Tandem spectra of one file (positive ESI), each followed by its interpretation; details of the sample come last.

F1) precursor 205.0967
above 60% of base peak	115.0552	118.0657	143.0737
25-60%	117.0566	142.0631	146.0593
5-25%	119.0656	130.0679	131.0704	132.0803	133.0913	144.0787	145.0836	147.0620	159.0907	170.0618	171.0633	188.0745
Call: Ion C11H13N2O2+, likely [M+H]+ of C11H12N2O2; structure open. This scan alone may not settle the call. It comes off at 0.9 min.
Possible structures for C11H12N2O2 [M+H]+ (probability): Tryptophan, NC(Cc1c[nH]c2ccccc12)C(=O)O: 0.30; none of these: 0.70
Peaks: m/z 115.0552 C9H7+; m/z 117.0566 C8H7N+•; m/z 118.0657 C8H8N+; m/z 132.0803 C9H10N+; m/z 143.0737 C10H9N+•; m/z 146.0593 C9H8NO+

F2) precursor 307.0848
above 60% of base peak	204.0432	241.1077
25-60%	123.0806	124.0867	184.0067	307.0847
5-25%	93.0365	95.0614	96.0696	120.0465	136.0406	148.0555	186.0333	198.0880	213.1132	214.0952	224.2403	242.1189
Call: Tentatively Cc1cc(C)nc(NS(=O)(=O)c2ccc(NC=O)cc2)n1 (C13H14N4O3S, [M+H]+). It comes off at 2.6 min.
Possible structures for C13H14N4O3S [M+H]+ (probability): Cc1cc(C)nc(NS(=O)(=O)c2ccc(NC=O)cc2)n1: 0.70; none of these: 0.30
Peaks: m/z 93.0365 C3H9OS+; m/z 95.0614 C5H7N2+; m/z 123.0806 C8H11O+; m/z 124.0867 C6H10N3+; m/z 184.0067 C7H6NO3S+; m/z 186.0333 C6H8N3O2S+; m/z 198.0880 C8H12N3O3+; m/z 213.1132 C12H13N4+; m/z 241.1077 C13H13N4O+; m/z 307.0847 precursor

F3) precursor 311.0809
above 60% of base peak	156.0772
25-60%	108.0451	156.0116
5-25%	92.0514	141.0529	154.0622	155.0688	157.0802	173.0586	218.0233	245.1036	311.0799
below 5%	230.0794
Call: [M+H]+ of C12H14N4O4S, probably Sulfadimethoxine, COc1cc(NS(=O)(=O)c2ccc(N)cc2)nc(OC)n1. It comes off at 3.9 min.
Possible structures for C12H14N4O4S [M+H]+ (probability): Sulfadimethoxine, COc1cc(NS(=O)(=O)c2ccc(N)cc2)nc(OC)n1: 0.79; sulphamoprine, COc1cc(OC)nc(NS(=O)(=O)c2ccc(N)cc2)n1: 0.09; Sulfadoxine, COc1ncnc(NS(=O)(=O)c2ccc(N)cc2)c1OC: 0.05; none of these: 0.07
Peaks: m/z 108.0451 C6H6NO+; m/z 156.0116 C6H6NO2S+; m/z 156.0772 C6H10N3O2+; m/z 173.0586 C9H7N3O+•; m/z 218.0233 C6H8N3O4S+; m/z 245.1036 C12H13N4O2+; m/z 311.0799 precursor

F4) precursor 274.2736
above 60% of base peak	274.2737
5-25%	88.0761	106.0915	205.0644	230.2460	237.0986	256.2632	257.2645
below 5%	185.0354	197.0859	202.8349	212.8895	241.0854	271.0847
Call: Ion C16H36NO2+, likely [M+H]+ of C16H35NO2; structure open. It comes off at 5.3 min.

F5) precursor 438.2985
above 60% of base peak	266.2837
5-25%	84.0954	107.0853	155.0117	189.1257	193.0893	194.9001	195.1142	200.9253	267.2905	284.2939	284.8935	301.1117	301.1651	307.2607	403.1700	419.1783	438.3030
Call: Likely the lipid LPE O-16:1 (C21H44NO6P, [M+H]+). It comes off at 6.7 min.
Peaks: m/z 107.0853 C8H11+; m/z 195.1142 C8H20O3P+; m/z 266.2837 C18H36N+; m/z 284.2939 C18H38NO+; m/z 438.3030 precursor

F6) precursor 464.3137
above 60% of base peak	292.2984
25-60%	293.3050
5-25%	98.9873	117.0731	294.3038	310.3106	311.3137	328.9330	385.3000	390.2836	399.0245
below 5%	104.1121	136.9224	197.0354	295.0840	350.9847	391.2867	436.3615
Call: Likely the lipid LPE O-18:2 (C23H46NO6P, [M+H]+). This scan alone may not settle the call. It comes off at 6.8 min.
Peaks: m/z 197.0354 C9H10O3P+; m/z 292.2984 C20H38N+; m/z 310.3106 C20H40NO+

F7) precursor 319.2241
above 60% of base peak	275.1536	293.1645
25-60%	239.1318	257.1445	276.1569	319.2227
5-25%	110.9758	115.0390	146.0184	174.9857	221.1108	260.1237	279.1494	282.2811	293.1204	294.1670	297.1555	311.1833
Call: Tentative composition C18H32NaO3+. Another ion of the same compound would help confirm this. Some main peaks are unassigned, so the spectrum may be mixed. It comes off at 7.0 min.

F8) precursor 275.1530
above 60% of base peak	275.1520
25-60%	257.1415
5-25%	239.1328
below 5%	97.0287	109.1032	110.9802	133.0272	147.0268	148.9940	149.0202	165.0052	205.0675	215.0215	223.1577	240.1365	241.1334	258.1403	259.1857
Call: Mass differences fit H2O to 257.1415, 2 H2O to 239.1328. It comes off at 7.0 min.

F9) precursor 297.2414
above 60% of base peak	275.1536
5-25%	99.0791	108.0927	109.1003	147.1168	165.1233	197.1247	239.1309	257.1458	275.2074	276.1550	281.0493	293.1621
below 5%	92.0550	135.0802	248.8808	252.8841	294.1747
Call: Tentative composition C18H33O3+. This scan alone may not settle the call. Some main peaks are unassigned, so the spectrum may be mixed. It comes off at 7.0 min.

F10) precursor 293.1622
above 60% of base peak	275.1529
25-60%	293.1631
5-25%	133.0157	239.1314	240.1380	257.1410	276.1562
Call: Mass differences fit H2O to 275.1529, 2 H2O to 257.1410, 3 H2O to 239.1314. It comes off at 7.1 min.

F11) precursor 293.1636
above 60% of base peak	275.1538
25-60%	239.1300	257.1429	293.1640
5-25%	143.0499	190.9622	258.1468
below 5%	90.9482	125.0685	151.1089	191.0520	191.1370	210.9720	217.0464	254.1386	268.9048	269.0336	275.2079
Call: Mass differences fit H2O to 275.1538, 2 H2O to 257.1429. It comes off at 7.1 min.

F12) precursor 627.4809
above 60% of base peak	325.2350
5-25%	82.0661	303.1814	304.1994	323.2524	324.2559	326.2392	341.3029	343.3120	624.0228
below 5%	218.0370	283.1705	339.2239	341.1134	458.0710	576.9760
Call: Tentative composition C34H68NaO8+. This scan alone may not settle the call. It comes off at 7.2 min.
Peaks: m/z 303.1814 C15H27O6+; m/z 325.2350 C17H34NaO4+

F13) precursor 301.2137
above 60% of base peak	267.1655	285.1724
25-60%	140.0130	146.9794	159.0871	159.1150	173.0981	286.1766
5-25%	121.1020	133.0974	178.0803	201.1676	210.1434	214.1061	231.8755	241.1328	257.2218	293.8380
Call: Tentative composition C18H30NaO2+. This scan alone may not settle the call. Some main peaks are unassigned, so the spectrum may be mixed. It comes off at 7.7 min.

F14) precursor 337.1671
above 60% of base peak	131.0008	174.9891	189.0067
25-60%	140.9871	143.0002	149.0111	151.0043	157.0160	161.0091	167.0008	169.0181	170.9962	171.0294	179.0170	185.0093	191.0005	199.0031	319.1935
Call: Likely metal adduct ion. This scan alone may not settle the call. It comes off at 8.2 min.

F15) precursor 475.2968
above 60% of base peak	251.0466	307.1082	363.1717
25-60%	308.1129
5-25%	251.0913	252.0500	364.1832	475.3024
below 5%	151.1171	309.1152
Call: Ion C28H44O4P+, likely [M+H]+ of C28H43O4P; structure open. Likely class: Organic phosphoric acids and derivatives. It comes off at 8.2 min.
Possible structures for C28H43O4P [M+H]+ (probability): bis(2,4-ditert-butylphenyl) hydrogen phosphate, CC(C)(C)c1ccc(OP(=O)(O)Oc2ccc(C(C)(C)C)cc2C(C)(C)C)c(C(C)(C)C)c1: 0.30; bis(2,6-ditert-butylphenyl) hydrogen phosphate, CC(C)(C)c1cccc(C(C)(C)C)c1OP(=O)(O)Oc1c(C(C)(C)C)cccc1C(C)(C)C: 0.07; CC(C)(C)CC(C)(C)c1ccc(OP(=O)(O)Oc2ccc(C(C)(C)CC(C)(C)C)cc2)cc1: 0.04; bis(3,5-ditert-butylphenyl) hydrogen phosphate, CC(C)(C)c1cc(OP(=O)(O)Oc2cc(C(C)(C)C)cc(C(C)(C)C)c2)cc(C(C)(C)C)c1: 0.03; none of these: 0.56
Peaks: m/z 251.0466 C12H12O4P+; m/z 307.1082 C16H20O4P+; m/z 363.1717 C20H28O4P+; m/z 475.3024 precursor

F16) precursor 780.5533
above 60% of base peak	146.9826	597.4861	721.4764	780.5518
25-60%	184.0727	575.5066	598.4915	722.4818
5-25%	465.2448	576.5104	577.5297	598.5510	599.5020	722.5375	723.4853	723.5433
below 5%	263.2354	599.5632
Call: Tentatively the lipid PC 34:2 (C42H80NO8P, [M+Na]+). It comes off at 8.5 min.
Peaks: m/z 146.9826 C2H5NaO4P+; m/z 263.2354 C16H32NaO+; m/z 721.4764 C39H71NaO8P+; m/z 780.5518 precursor

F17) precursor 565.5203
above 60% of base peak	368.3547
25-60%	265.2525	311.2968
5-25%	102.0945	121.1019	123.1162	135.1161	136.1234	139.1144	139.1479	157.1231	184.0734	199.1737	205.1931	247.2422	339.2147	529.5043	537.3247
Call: Tentative composition C36H69O4+. It comes off at 8.6 min.

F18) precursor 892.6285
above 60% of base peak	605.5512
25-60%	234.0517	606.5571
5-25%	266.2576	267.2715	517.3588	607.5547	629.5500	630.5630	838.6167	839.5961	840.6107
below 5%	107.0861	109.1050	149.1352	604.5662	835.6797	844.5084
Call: Tentative composition C47H91NO12P+. This scan alone may not settle the call. It comes off at 8.9 min.
Peaks: m/z 107.0861 C8H11+; m/z 234.0517 C8H13NO5P+; m/z 604.5662 C39H74NO3+; m/z 605.5512 C39H73O4+; m/z 606.5571 C35H77NO4P+; m/z 629.5500 C41H73O4+; m/z 838.6167 C44H89NO11P+

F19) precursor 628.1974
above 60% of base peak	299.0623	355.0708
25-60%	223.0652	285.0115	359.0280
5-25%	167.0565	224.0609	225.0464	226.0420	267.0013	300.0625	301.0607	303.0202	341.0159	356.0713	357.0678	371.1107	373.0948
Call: Likely siloxane background ion. It comes off at 9.1 min.

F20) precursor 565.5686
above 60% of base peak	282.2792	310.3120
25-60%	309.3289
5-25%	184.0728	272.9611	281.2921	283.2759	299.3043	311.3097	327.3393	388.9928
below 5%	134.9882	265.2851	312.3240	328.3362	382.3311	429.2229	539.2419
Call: Likely N-[2-(hexadecanoylamino)ethyl]octadecanamide, CCCCCCCCCCCCCCCCCC(=O)NCCNC(=O)CCCCCCCCCCCCCCC or a close isomer (C36H72N2O2, [M+H]+). This scan alone may not settle the call. It comes off at 9.1 min.
Possible structures for C36H72N2O2 [M+H]+ (probability): N-[2-(hexadecanoylamino)ethyl]octadecanamide, CCCCCCCCCCCCCCCCCC(=O)NCCNC(=O)CCCCCCCCCCCCCCC: 0.74; none of these: 0.26
Peaks: m/z 282.2792 C18H36NO+; m/z 283.2759 C17H35N2O+; m/z 299.3043 C18H39N2O+; m/z 310.3120 C20H40NO+; m/z 327.3393 C20H43N2O+

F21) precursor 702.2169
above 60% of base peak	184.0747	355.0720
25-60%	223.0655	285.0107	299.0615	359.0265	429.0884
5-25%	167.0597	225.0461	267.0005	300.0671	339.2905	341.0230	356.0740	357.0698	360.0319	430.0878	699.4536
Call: Likely siloxane background ion. It comes off at 9.5 min.

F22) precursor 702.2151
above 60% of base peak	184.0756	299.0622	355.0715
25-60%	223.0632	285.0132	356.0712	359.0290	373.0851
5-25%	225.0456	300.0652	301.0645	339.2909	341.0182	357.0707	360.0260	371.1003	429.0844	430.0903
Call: Likely siloxane background ion. It comes off at 9.6 min.

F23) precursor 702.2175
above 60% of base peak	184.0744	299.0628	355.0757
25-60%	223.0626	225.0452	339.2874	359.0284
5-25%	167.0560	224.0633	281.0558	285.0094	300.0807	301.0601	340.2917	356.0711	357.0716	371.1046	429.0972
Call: Likely siloxane background ion. It comes off at 9.6 min.

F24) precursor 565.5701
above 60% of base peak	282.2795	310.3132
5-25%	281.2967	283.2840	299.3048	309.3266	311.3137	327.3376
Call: Tentative composition C36H73N2O2+. This spectrum alone may not be enough to confirm it. It comes off at 9.6 min.
Possible structures for C36H72N2O2 [M+H]+ (probability): N-[2-(hexadecanoylamino)ethyl]octadecanamide, CCCCCCCCCCCCCCCCCC(=O)NCCNC(=O)CCCCCCCCCCCCCCC: 0.08; CCCCCCCCCCCCCCCC(=O)NCCN(CC)C(=O)CCCCCCCCCCCCCCC (in silico): 0.04; none of these: 0.88
Peaks: m/z 281.2967 C18H37N2+; m/z 282.2795 C18H36NO+; m/z 299.3048 C18H39N2O+; m/z 309.3266 C20H41N2+; m/z 327.3376 C20H43N2O+

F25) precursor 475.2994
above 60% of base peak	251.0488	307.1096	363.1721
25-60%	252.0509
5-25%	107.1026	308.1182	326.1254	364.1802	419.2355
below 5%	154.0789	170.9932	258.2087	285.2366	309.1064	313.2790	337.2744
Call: Ion C28H44O4P+, likely [M+H]+ of C28H43O4P; structure open. It comes off at 9.9 min.
Possible structures for C28H43O4P [M+H]+ (probability): bis(2,4-ditert-butylphenyl) hydrogen phosphate, CC(C)(C)c1ccc(OP(=O)(O)Oc2ccc(C(C)(C)C)cc2C(C)(C)C)c(C(C)(C)C)c1: 0.30; bis(2,6-ditert-butylphenyl) hydrogen phosphate, CC(C)(C)c1cccc(C(C)(C)C)c1OP(=O)(O)Oc1c(C(C)(C)C)cccc1C(C)(C)C: 0.07; CC(C)(C)CC(C)(C)c1ccc(OP(=O)(O)Oc2ccc(C(C)(C)CC(C)(C)C)cc2)cc1: 0.04; bis(3,5-ditert-butylphenyl) hydrogen phosphate, CC(C)(C)c1cc(OP(=O)(O)Oc2cc(C(C)(C)C)cc(C(C)(C)C)c2)cc(C(C)(C)C)c1: 0.03; none of these: 0.56
Peaks: m/z 307.1096 C16H20O4P+; m/z 363.1721 C20H28O4P+; m/z 364.1802 C20H29O4P+•; m/z 419.2355 C24H36O4P+

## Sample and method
Organism or sample type: Homo sapiens
Instrument: maXis
Study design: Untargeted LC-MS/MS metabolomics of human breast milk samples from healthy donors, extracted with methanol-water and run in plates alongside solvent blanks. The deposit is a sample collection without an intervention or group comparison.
Material: breast milk
Clinical group: healthy
Extract: methanol-water (4:1)
Method: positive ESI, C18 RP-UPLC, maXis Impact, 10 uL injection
Keywords: breast milk, GNPS, SEED CMI
